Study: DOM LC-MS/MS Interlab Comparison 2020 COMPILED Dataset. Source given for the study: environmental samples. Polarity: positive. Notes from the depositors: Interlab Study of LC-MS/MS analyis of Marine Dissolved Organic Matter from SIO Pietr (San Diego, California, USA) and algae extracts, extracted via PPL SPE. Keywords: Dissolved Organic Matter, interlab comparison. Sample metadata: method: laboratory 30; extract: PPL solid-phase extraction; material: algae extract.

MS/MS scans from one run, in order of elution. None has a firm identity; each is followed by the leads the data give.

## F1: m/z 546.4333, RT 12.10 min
- STRONG, over 15%: 57.0699 [C4H9+] 71.0852 [C5H11+] 72.0369 81.0695 [C6H9+] 89.0592 95.0850 [C7H11+] 121.1006 [C9H13+] 133.0851 139.1110 [C9H15O+] 217.1420 [C11H21O4+] 268.0777 273.1683 [C14H25O5+] 313.2720 [C19H37O3+] 511.3974 [C30H55O6+ loss of H2O + NH3]
Interpretation: Composition C30H60NO7+; not identified further. (p = 1.00)

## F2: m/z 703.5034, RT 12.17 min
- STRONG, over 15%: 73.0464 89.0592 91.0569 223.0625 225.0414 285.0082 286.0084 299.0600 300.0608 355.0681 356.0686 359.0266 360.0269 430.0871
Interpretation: Reads as siloxane background ion. (p = 0.95)

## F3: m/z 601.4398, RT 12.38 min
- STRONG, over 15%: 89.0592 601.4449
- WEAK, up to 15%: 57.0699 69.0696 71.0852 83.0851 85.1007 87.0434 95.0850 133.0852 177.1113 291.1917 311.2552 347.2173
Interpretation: Fragments with one fitting formula: 133.0852 C6H13O3+, 95.0850 C7H11+, 89.0592 C4H9O2+, 87.0434 C4H7O2+, 85.1007 C6H13+, 83.0851 C6H11+, 71.0852 C5H11+, 69.0696 C5H9+, 57.0699 C4H9+. Possible markers: 133.0852 (polyethylene glycol unit), 89.0592 (polyethylene glycol unit).

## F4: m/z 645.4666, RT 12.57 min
- STRONG, over 15%: 645.4670 [C37H66NaO7+ (precursor)]
- WEAK, up to 15%: 57.0698 [C4H9+] 71.0852 [C5H11+] 73.0644 [C4H9O+] 81.0695 [C6H9+] 85.1007 [C6H13+] 89.0592 95.0851 [C7H11+] 109.1009 [C8H13+] 133.0853 177.1113 313.2717 [C19H37O3+] 333.2018 [C18H30NaO4+] 389.2275 [C21H34NaO5+]
Interpretation: Likely formula C37H66O7 ([M+Na]+, ion C37H66NaO7+). (p = 0.73)

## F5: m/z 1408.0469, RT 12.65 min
- STRONG, over 15%: 266.2829 [C18H36N+] 284.2934 [C18H38NO+] 510.4856 [C32H64NO3+] 528.4961
- WEAK, up to 15%: 244.2259 [C14H30NO2+] 492.4748 [C32H62NO2+] 686.5162
Interpretation: Tentative composition C76H147N2O20+. (p = 0.80).
Structure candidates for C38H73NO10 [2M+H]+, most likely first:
Alpha-Galactouronosylceramide II, CCCCCCCCCCCCCCCC(O)C(COC1OC(C(=O)O)C(O)C(O)C1O)NC(=O)C(O)CCCCCCCCCCCC, p=30%
something else, p=70%

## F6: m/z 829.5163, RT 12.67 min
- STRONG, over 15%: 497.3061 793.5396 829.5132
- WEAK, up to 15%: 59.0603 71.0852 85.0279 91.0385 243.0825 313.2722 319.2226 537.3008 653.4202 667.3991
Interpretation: Neutral losses: HCl to 793.5396. Fragments with one fitting formula: 59.0603 C2H7N2+.

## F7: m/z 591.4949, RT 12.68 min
- STRONG, over 15%: 57.0699 [C4H9+] 67.0540 [C5H7+] 69.0696 [C5H9+] 71.0852 [C5H11+] 81.0695 [C6H9+] 83.0851 [C6H11+] 95.0850 [C7H11+] 109.1006 [C8H13+] 153.1266 [C10H17O+] 169.1578 [C11H21O+] 183.1371 [C11H19O2+] 251.2356 [C17H31O+] 279.2305 [C18H31O2+] 591.4974 [C37H67O5+ (precursor)]
Interpretation: Tentative composition C37H67O5+. (p = 0.65)

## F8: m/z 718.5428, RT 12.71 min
- STRONG, over 15%: 266.2829 [C18H36N+] 284.2934 [C18H38NO+] 510.4855 [C32H64NO3+] 528.4960 [C32H66NO4+]
- WEAK, up to 15%: 60.0443 [C2H6NO+] 81.0694 [C6H9+] 95.0850 [C7H11+] 244.2260 [C14H30NO2+] 492.4747 [C32H62NO2+]
Interpretation: Likely formula C39H75NO10 ([M+H]+, ion C39H76NO10+). (p = 0.93).
Structure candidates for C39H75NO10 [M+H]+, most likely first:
CCCCCCCCCCCCCCCC(O)C(COC1OC(C(=O)OC)C(O)C(O)C1O)NC(=O)C(O)CCCCCCCCCCCC, p=16%
something else, p=84%

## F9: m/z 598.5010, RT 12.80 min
- STRONG, over 15%: 57.0699 [C4H9+] 67.0540 [C5H7+] 71.0852 [C5H11+] 81.0695 [C6H9+] 83.0850 [C6H11+] 95.0851 [C7H11+] 109.1006 [C8H13+] 125.0953 [C8H13O+] 251.1990 [C16H27O2+] 311.2559 [C19H35O3+] 313.2720 [C19H37O3+] 325.2355 [C19H33O4+] 563.4644 [C35H63O5+ loss of H2O + NH3]
- WEAK, up to 15%: 121.1003 [C9H13+]
Interpretation: Tentative composition C35H68NO6+.

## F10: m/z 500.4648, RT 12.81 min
- STRONG, over 15%: 60.0443 [C2H6NO+] 216.1946 [C12H26NO2+] 266.2828 [C18H36N+] 284.2933 [C18H38NO+] 482.4542 [C30H60NO3+ loss of H2O]
- WEAK, up to 15%: 67.0539 [C5H7+] 81.0694 [C6H9+] 83.0850 [C6H11+] 95.0850 [C7H11+] 97.1006 [C7H13+] 109.1007 [C8H13+] 254.2827 [C17H36N+] 464.4441 [C30H58NO2+ loss of 2 H2O] 500.4646 [C30H62NO4+ (precursor)]
Interpretation: A weak lead: Cer 30:0;O3, C30H61NO4, [M+H]+. (p = 0.53)

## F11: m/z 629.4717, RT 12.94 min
- STRONG, over 15%: 317.2071 [C18H30NaO3+] 629.4717 [C37H66NaO6+ (precursor)]
- WEAK, up to 15%: 57.0699 [C4H9+] 71.0853 [C5H11+] 81.0695 [C6H9+] 83.0850 [C6H11+] 85.1008 [C6H13+] 89.0592 91.0573 95.0851 [C7H11+] 109.1006 [C8H13+] 313.2720 [C19H37O3+] 357.0645 373.2328 [C21H34NaO4+]
Interpretation: Tentative composition C37H66NaO6+.

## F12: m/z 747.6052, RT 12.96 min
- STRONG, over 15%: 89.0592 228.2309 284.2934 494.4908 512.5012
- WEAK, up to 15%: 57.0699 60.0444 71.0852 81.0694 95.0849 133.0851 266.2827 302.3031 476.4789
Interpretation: Tentative formulas, best first: C41H83N2O9+, score 0.67. If C41H83N2O9+: peaks explained: 512.5012 C32H66NO3+, 494.4908 C32H64NO2+, 476.4789 C32H62NO+, 302.3031 C18H40NO2+, 284.2934 C18H38NO+, 266.2827 C18H36N+, 228.2309 C14H30NO+, 95.0849 C7H11+, 81.0694 C6H9+, 71.0852 C5H11+, 60.0444 C2H6NO+, 57.0699 C4H9+.

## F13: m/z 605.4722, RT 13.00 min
- STRONG, over 15%: 605.4720 [C35H66NaO6+ (precursor)]
- WEAK, up to 15%: 57.0698 [C4H9+] 59.0490 [C3H7O+] 67.0540 [C5H7+] 71.0852 [C5H11+] 81.0695 [C6H9+] 85.1007 [C6H13+] 95.0850 [C7H11+] 109.1005 [C8H13+] 209.1138 [C10H18NaO3+] 275.1993 [C18H27O2+] 293.2072 [C16H30NaO3+] 313.2724 [C19H37O3+] 349.2331 [C19H34NaO4+]
Interpretation: Tentative composition C35H66NaO6+.

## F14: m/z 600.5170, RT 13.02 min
- STRONG, over 15%: 57.0699 [C4H9+] 71.0853 [C5H11+] 81.0694 [C6H9+] 83.0850 [C6H11+] 85.1007 [C6H13+] 89.0592 95.0850 [C7H11+] 97.1006 [C7H13+] 109.1006 [C8H13+] 133.0853 271.2256 [C16H31O3+] 313.2719 [C19H37O3+] 327.2512 [C19H35O4+] 565.4799 [C35H65O5+ loss of H2O + NH3]
Interpretation: Tentative composition C35H70NO6+.

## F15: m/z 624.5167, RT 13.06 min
- STRONG, over 15%: 57.0699 [C4H9+] 59.0491 [C3H7O+] 67.0539 [C5H7+] 71.0851 [C5H11+] 81.0695 [C6H9+] 89.0591 95.0850 [C7H11+] 109.1006 [C8H13+] 117.0904 [C6H13O2+] 133.0851 277.2148 [C18H29O2+] 313.2719 [C19H37O3+] 351.2507 [C21H35O4+] 589.4797 [C37H65O5+ loss of H2O + NH3]
Interpretation: Tentative composition C37H70NO6+.

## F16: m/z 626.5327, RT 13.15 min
- STRONG, over 15%: 57.0699 [C4H9+] 67.0540 [C5H7+] 71.0852 [C5H11+] 81.0695 [C6H9+] 95.0850 [C7H11+] 109.1007 [C8H13+] 279.2301 [C18H31O2+] 313.2720 [C19H37O3+] 339.2876 [C21H39O3+] 353.2669 [C21H37O4+] 458.1954 514.2576 570.3207 591.4951 [C37H67O5+ loss of H2O + NH3]
Interpretation: Tentative composition C37H72NO6+.

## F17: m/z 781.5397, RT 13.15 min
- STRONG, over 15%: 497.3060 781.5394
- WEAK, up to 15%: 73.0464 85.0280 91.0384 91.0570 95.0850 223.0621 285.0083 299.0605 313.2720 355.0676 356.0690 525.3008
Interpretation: Fragments with one fitting formula: 95.0850 C7H11+, 91.0384 C3H7O3+, 85.0280 C4H5O2+.

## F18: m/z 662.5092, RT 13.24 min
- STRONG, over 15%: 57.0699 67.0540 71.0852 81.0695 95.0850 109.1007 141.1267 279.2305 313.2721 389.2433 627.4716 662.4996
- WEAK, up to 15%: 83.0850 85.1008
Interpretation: Tentative formulas, best first: C36H73NO7P+, score 0.84. Top candidate: [M+H]+ of C36H72NO7P. If C36H73NO7P+: assigned ions: 627.4716 C36H68O6P+, 389.2433 C20H38O5P+, 313.2721 C19H37O3+, 279.2305 C18H31O2+, 141.1267 C9H17O+, 109.1007 C8H13+, 95.0850 C7H11+, 85.1008 C6H13+, 83.0850 C6H11+, 81.0695 C6H9+, 71.0852 C5H11+, 67.0540 C5H7+, 57.0699 C4H9+. Neutral losses: H2O + NH3 to 627.4716.

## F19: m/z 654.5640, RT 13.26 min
- STRONG, over 15%: 57.0699 [C4H9+] 81.0695 [C6H9+] 83.0850 [C6H11+] 95.0851 [C7H11+] 109.1006 [C8H13+] 279.2302 [C18H31O2+] 313.2722 [C19H37O3+] 353.2666 [C21H37O4+] 591.4954 [C37H67O5+ loss of C2H9NO]
- WEAK, up to 15%: 67.0539 [C5H7+] 69.0697 [C5H9+] 71.0852 [C5H11+] 121.1006 [C9H13+] 123.1165 [C9H15+]
Interpretation: Tentative composition C39H76NO6+.

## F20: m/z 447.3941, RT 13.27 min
- STRONG, over 15%: 57.0699 [C4H9+] 71.0852 [C5H11+] 82.9888 [H4O3P+] 85.1007 [C6H13+] 90.9762 149.0227
- WEAK, up to 15%: 89.0593 99.1163 [C7H15+] 106.9501 107.9664 113.1321 [C8H17+] 158.9633 226.9503 242.9242
Interpretation: Likely formula C26H55O3P ([M+H]+, ion C26H56O3P+). (p = 0.85).
Structure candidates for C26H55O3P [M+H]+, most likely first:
ditridecyl hydrogen phosphite, CCCCCCCCCCCCCOP(O)OCCCCCCCCCCCCC, p=30%
bis(11-methyldodecyl) hydrogen phosphite, CC(C)CCCCCCCCCCOP(O)OCCCCCCCCCCC(C)C, p=7%
octyl bis(3,5,5-trimethylhexyl) phosphite, CCCCCCCCOP(OCCC(C)CC(C)(C)C)OCCC(C)CC(C)(C)C, p=4%
decyl dioctyl phosphite, CCCCCCCCCCOP(OCCCCCCCC)OCCCCCCCC, p=4%
CC(C)CCCCCCCOP(OCCCCCC(C)C)OCCCCCC(C)C (in silico), p=3%
something else, p=52%

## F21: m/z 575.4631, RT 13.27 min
- STRONG, over 15%: 57.0699 [C4H9+] 67.0540 [C5H7+] 69.0696 [C5H9+] 71.0852 [C5H11+] 81.0695 [C6H9+] 83.0851 [C6H11+] 85.1007 [C6H13+] 93.0694 [C7H9+] 95.0850 [C7H11+] 97.1006 [C7H13+] 109.1007 [C8H13+] 123.1162 [C9H15+] 313.2722 [C19H37O3+] 319.2234
Interpretation: Tentative composition C36H63O5+.

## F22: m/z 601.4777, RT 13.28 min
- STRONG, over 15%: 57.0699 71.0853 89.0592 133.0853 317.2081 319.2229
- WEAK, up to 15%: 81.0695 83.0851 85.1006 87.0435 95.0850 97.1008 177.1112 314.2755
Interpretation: Fragments with one fitting formula: 133.0853 C6H13O3+, 97.1008 C7H13+, 95.0850 C7H11+, 89.0592 C4H9O2+, 87.0435 C4H7O2+, 85.1006 C6H13+, 83.0851 C6H11+, 81.0695 C6H9+, 71.0853 C5H11+, 57.0699 C4H9+. Possible markers: 133.0853 (polyethylene glycol unit), 89.0592 (polyethylene glycol unit).

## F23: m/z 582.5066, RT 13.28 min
- STRONG, over 15%: 57.0699 [C4H9+] 81.0695 [C6H9+] 95.0850 [C7H11+] 109.1006 [C8H13+] 123.1162 [C9H15+] 127.1111 [C8H15O+] 169.1214 [C10H17O2+] 279.2305 [C18H31O2+] 282.2776 [C18H36NO+] 311.2564 [C19H35O3+]
- WEAK, up to 15%: 67.0540 [C5H7+] 135.1161 [C10H15+] 283.2255 [C17H31O3+] 537.5323
Interpretation: Tentative composition C35H68NO5+. (p = 0.77)

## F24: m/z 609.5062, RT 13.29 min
- STRONG, over 15%: 57.0699 [C4H9+] 67.0540 [C5H7+] 69.0695 [C5H9+] 71.0852 [C5H11+] 81.0695 [C6H9+] 95.0850 [C7H11+] 109.1006 [C8H13+] 153.1266 [C10H17O+] 279.2306 [C18H31O2+] 313.2721 [C19H37O3+] 353.2666 [C21H37O4+] 355.0680 539.3173 591.4953 [C37H67O5+ loss of H2O]
Interpretation: Likely formula C37H68O6 ([M+H]+, ion C37H69O6+). (p = 0.93)

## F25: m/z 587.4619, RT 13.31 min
- STRONG, over 15%: 333.2384 [C19H34NaO3+] 587.4599 [C35H64NaO5+ (precursor)]
- WEAK, up to 15%: 81.0695 [C6H9+] 109.1006 [C8H13+] 250.1767 305.2075 [C17H30NaO3+] 331.2230 [C19H32NaO3+]
Interpretation: Tentative composition C35H64NaO5+.

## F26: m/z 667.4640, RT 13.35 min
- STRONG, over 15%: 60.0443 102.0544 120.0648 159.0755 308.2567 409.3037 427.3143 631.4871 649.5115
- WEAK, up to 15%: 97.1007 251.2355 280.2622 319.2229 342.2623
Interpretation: Neutral losses: HCl to 631.4871. Fragments with one fitting formula: 159.0755 C6H11N2O3+, 120.0648 C4H10NO3+, 102.0544 C4H8NO2+, 97.1007 C7H13+, 60.0443 C2H6NO+.

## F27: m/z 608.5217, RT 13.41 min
- STRONG, over 15%: 71.0852 [C5H11+] 141.1266 [C9H17O+] 183.1371 [C11H19O2+] 279.2305 [C18H31O2+] 311.2564 [C19H35O3+] 538.3134
- WEAK, up to 15%: 57.0699 [C4H9+] 81.0695 [C6H9+] 95.0850 [C7H11+] 109.1006 [C8H13+] 121.1006 [C9H13+] 153.1264 [C10H17O+] 251.2354 [C17H31O+] 261.2198 [C18H29O+]
Interpretation: Likely formula C37H66O5 ([M+NH4]+, ion C37H70NO5+). (p = 0.77)

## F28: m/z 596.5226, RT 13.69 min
- STRONG, over 15%: 57.0699 [C4H9+] 81.0695 [C6H9+] 89.0593 95.0850 [C7H11+] 121.1006 [C9H13+] 127.1110 [C8H15O+] 141.1268 [C9H17O+] 169.1215 [C10H17O2+] 265.2149 [C17H29O2+] 279.2306 [C18H31O2+] 283.2615 [C18H35O2+] 297.2410 [C18H33O3+] 311.2567 [C19H35O3+] 340.3549 [C22H46NO+]
Interpretation: Tentative composition C36H70NO5+. This spectrum alone may not be enough to confirm it. (p = 0.61)

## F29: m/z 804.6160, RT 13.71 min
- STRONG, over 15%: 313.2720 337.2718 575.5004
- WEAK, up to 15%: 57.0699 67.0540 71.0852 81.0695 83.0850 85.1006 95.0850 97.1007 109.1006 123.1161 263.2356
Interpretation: Fragments with one fitting formula: 109.1006 C8H13+, 95.0850 C7H11+, 85.1006 C6H13+, 81.0695 C6H9+, 71.0852 C5H11+, 57.0699 C4H9+.
